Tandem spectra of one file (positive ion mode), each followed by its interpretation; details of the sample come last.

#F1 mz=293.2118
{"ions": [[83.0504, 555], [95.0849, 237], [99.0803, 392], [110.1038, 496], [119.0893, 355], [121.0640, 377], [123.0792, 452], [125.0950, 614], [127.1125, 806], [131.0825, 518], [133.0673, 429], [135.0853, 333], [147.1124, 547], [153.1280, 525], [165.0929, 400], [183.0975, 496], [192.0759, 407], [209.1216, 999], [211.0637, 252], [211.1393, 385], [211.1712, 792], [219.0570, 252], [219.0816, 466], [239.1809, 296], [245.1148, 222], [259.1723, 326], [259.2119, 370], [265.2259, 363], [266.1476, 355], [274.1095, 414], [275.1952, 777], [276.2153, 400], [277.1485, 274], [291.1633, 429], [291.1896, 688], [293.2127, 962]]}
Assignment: Tentative composition C18H29O3+. This scan alone may not settle the call. Some main peaks are unassigned, so the spectrum may be mixed. RT 231 s.

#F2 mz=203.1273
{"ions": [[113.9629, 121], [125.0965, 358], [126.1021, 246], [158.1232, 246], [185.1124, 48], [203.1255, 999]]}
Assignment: C10H19O4+; most likely C10H18O4 as [M+H]+. No structure assigned. RT 235 s.

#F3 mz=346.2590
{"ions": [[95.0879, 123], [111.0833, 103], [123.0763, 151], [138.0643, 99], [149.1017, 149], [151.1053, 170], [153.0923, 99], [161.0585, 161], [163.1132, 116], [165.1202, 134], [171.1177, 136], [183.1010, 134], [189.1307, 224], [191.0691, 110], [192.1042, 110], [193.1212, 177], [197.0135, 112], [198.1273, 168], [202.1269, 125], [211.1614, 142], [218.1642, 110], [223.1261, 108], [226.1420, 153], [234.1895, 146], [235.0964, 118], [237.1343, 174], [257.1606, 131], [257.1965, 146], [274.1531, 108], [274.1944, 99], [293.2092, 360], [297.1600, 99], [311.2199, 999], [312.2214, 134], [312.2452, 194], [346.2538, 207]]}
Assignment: Tentative composition C18H36NO5+. This scan alone may not settle the call. Some main peaks are unassigned, so the spectrum may be mixed. RT 231 s.

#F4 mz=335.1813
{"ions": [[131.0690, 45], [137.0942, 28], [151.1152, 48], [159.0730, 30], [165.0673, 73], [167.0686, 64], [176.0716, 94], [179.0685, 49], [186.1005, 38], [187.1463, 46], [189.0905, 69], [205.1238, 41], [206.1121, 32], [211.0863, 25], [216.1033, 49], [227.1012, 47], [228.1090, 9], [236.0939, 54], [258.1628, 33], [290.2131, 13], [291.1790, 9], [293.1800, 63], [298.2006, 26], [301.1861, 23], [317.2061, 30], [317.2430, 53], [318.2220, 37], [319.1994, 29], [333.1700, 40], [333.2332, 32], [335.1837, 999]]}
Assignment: Tentative composition C17H28NaO5+. This scan alone may not settle the call. RT 228 s.

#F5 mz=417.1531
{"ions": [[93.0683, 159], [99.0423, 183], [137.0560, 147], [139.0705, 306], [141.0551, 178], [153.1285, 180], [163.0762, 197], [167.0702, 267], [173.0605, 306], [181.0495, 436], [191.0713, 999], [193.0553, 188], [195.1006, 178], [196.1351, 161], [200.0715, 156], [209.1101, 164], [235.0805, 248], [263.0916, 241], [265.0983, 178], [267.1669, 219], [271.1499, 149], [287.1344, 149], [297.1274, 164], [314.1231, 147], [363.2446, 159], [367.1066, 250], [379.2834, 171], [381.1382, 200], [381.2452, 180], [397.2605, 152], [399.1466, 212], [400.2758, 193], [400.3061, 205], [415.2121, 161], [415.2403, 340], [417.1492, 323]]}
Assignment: Tentative composition C22H25O8+. RT 237 s.

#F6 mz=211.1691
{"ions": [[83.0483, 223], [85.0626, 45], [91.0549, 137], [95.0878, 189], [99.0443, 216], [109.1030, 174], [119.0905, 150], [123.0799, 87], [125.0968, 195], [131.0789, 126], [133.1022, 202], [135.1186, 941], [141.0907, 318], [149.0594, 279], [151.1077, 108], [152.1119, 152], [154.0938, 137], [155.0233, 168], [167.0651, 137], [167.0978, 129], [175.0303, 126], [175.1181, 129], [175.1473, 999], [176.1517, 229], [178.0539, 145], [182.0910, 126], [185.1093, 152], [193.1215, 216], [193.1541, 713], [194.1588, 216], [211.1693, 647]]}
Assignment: C13H23O2+; most likely C13H22O2 as [M+H]+. No structure assigned. Some main peaks are unassigned, so the spectrum may be mixed. RT 233 s.

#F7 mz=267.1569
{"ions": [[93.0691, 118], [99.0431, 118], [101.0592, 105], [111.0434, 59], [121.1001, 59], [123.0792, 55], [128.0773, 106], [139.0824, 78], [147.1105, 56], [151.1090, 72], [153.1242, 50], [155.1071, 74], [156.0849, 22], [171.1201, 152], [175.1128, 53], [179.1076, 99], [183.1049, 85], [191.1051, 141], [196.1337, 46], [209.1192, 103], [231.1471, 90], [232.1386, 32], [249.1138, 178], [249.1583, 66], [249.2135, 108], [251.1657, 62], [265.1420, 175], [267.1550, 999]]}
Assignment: Mass differences fit C6H10O4 to 121.1001. Low-mass fragments fit 155.1071 C9H15O2+. No formula scored well. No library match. RT 227 s.

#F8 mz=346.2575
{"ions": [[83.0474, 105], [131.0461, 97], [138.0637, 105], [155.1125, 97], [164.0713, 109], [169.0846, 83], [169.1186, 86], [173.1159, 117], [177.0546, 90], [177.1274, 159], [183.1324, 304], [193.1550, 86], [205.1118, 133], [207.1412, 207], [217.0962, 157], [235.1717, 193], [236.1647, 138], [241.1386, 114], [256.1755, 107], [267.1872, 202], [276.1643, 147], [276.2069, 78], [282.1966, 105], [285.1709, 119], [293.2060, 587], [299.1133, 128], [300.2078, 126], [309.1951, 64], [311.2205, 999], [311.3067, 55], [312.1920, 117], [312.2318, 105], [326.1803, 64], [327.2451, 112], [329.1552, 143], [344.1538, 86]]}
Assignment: Tentative composition C18H36NO5+. Some main peaks are unassigned, so the spectrum may be mixed. RT 233 s.

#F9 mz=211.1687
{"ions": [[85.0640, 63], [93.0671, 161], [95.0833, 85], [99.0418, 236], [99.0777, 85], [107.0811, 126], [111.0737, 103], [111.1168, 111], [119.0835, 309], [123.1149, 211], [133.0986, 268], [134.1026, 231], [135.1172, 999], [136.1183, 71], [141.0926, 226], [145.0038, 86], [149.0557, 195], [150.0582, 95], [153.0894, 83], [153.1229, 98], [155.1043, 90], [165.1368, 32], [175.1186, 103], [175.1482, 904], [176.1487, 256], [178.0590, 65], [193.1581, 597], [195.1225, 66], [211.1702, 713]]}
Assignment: C13H23O2+; most likely C13H22O2 as [M+H]+. No structure assigned. Confidence 0.82. RT 235 s.
Annotated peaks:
211.1702 precursor
193.1581 C13H21O+
175.1482 C13H19+
153.0894 C9H13O2+
135.1172 C10H15+
111.1168 C8H15+
85.0640 C5H9O+

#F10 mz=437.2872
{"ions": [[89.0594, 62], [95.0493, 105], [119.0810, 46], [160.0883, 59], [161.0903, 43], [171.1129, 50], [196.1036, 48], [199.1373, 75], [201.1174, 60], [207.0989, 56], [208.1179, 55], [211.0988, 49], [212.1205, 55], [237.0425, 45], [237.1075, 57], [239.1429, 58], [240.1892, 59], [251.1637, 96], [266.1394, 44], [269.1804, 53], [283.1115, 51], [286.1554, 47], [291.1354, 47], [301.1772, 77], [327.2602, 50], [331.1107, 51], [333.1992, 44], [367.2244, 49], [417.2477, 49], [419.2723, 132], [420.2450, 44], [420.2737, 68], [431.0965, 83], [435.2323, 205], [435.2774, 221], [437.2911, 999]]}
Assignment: Low-mass fragments fit 161.0903 C6H13N2O3+, 89.0594 C4H9O2+. No formula scored well. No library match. RT 236 s.

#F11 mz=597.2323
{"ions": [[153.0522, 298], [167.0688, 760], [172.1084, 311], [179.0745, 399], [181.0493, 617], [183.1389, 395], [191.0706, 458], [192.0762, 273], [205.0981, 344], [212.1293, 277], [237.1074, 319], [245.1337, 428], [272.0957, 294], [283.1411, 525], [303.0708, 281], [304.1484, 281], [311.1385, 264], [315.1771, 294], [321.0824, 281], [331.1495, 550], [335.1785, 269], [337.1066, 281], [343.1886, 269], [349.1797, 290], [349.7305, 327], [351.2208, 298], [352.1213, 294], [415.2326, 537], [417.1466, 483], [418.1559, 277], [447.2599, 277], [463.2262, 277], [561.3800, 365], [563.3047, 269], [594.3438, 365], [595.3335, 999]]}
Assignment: Tentative composition C32H37O11+. This scan alone may not settle the call. RT 232 s.

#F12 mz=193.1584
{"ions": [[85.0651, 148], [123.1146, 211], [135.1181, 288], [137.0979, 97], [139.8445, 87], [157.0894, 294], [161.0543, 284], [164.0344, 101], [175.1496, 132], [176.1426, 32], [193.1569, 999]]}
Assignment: C13H21O+; most likely C13H20O as [M+H]+. No structure assigned. RT 237 s.

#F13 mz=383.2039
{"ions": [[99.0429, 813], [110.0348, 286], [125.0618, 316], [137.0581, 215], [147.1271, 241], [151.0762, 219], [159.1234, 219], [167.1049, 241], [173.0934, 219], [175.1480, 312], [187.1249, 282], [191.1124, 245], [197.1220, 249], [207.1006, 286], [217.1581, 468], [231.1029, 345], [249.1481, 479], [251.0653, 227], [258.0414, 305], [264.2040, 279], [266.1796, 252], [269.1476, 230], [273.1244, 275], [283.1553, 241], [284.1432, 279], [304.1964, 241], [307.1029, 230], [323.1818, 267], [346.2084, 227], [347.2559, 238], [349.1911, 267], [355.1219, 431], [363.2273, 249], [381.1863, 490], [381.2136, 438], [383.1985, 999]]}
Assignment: Mass differences fit C2H4O2 to 323.1818. Low-mass fragments fit 151.0762 C9H11O2+. No formula scored well. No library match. RT 235 s.

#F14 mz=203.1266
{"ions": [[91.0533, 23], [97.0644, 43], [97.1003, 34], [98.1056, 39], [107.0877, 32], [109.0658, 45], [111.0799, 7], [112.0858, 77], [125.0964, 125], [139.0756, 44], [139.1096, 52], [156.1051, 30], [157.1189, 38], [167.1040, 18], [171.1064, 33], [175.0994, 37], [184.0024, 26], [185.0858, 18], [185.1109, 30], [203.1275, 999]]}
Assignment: Ion formula C10H19O4+; adduct and structure open. RT 232 s.

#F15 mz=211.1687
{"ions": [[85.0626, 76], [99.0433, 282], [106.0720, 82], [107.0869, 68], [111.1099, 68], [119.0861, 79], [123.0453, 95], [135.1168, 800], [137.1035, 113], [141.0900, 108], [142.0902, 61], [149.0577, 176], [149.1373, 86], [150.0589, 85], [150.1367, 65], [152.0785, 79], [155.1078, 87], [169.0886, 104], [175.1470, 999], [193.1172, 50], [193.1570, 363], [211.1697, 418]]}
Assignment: C13H23O2+; most likely C13H22O2 as [M+H]+. No structure assigned. Confidence 0.72. RT 237 s.
Possible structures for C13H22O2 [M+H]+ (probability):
4-(4-hydroxy-2,6,6-trimethylcyclohexen-1-yl)butan-2-one, CC(=O)CCC1=C(C)CC(O)CC1(C)C: 0.10
2,6,6,10-tetramethyl-1-oxaspiro[4.5]dec-9-en-7-ol, CC1=CCC(O)C(C)(C)C12CCC(C)O2: 0.06
3,3,5-trimethyl-4-(3-oxobutyl)cyclohexan-1-one, CC(=O)CCC1C(C)CC(=O)CC1(C)C: 0.04
not listed: 0.80
Annotated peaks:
211.1697 precursor
193.1570 C13H21O+
175.1470 C13H19+
141.0900 C8H13O2+
135.1168 C10H15+
99.0433 C5H7O2+

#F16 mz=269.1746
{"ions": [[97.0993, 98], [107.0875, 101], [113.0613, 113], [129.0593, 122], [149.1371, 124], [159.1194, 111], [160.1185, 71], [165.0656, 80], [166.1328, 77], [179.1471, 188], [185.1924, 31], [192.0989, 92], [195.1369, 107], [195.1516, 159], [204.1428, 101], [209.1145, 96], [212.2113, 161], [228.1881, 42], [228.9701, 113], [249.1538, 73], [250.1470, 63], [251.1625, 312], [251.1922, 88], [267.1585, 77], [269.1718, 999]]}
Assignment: Tentative composition C15H25O4+. RT 236 s.

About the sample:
Organism: Homo sapiens
Acquired on: maXis
Preparation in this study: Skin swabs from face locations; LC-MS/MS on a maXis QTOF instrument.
Sample metadata: material: facial skin swab; treatment: Colgate facial cleanser; time: day 1, 8 hours after first use
Data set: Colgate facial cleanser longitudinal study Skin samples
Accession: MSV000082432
